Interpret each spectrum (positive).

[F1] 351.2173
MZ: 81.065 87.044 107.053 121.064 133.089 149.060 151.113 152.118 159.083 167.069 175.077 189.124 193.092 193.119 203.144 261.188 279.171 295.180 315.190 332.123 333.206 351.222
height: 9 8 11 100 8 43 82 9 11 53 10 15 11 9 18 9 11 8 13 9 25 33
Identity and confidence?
Losses from the precursor: H2O to 333.206. Ion C20H31O5+, likely [M+H]+ of C20H30O5; structure open. tR 4.8 min.

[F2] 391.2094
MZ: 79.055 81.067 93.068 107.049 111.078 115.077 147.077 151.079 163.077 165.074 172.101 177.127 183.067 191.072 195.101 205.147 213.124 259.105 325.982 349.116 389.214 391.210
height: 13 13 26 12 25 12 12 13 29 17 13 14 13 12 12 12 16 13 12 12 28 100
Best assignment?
Best ion formula, uncertain: C20H32NaO6+. tR 4.9 min.

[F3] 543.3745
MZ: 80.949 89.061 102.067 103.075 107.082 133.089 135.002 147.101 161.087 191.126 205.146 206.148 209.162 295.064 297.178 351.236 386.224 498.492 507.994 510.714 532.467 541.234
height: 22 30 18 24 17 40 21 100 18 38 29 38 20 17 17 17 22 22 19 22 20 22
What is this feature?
Low-mass fragments fit 107.082 C3H11N2O2+. Formula: undetermined. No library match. tR 4.9 min.

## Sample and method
Source: Homo sapiens
Acquired on: maXis 4G
Preparation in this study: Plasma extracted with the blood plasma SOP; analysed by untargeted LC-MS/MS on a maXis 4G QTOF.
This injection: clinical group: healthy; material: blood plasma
Study: Nobel twin study blood plasma
Keywords: blood, serum, twins, NAFLD, Cirrhosis
